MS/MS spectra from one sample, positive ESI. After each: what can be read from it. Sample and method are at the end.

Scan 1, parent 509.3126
- STRONG (above 10% of base peak): 129.101 [C6H13N2O+],238.109,244.141,254.140,264.137,266.149 [C16H21NNaO+],267.154,268.169 [C18H22NO+],280.037,284.161 [C16H23NNaO2+],351.040,462.975,506.300,507.316
Result: Ion formula probably C32H42N2NaO2+. Another ion of the same compound would help confirm this. Estimated probability 0.81. RT = 5.4 min

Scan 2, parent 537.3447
- STRONG (above 10% of base peak): 278.150 [C17H21NNaO+],278.187,279.165,280.167,281.168,282.145 [C16H21NNaO2+]
- WEAK (below 10%): 95.080,114.038,171.156,223.138,244.738,272.199,277.169,514.429
Result: Tentatively 2-n-octyl-4-hydroxyquinoline, CCCCCCCCc1cc(=O)c2ccccc2[nH]1 (C17H23NO, [2M+Na]+). Likely class: Quinolines and derivatives. Another ion of the same compound would help confirm this. Estimated probability 0.53. RT = 5.8 min

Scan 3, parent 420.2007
- STRONG (above 10% of base peak): 129.054 [C6H9O3+],174.055 [C10H8NO2+],175.061 [C7H11O5+],176.065,191.057,192.061,276.160 [C16H22NO3+ (loss of C6H8O4)],277.163,290.173 [C17H24NO3+ (loss of C5H6O4)],420.201 [C22H30NO7+ precursor]
- WEAK (below 10%): 186.088,274.143 [C16H20NO3+ (loss of C6H10O4)],288.157 [C17H22NO3+ (loss of C5H8O4)],291.181
Result: Ion formula probably C22H30NO7+. Estimated probability 0.60. RT = 5.5 min

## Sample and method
Study organism: Homo sapiens
Acquired on: maXis
Preparation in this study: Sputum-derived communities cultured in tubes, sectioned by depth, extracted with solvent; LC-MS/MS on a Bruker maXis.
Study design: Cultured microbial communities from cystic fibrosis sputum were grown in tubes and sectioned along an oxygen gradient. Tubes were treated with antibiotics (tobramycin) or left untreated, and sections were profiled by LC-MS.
Sample: material: sputum culture section; treatment: untreated
Dataset: 3D WinCF Tubes
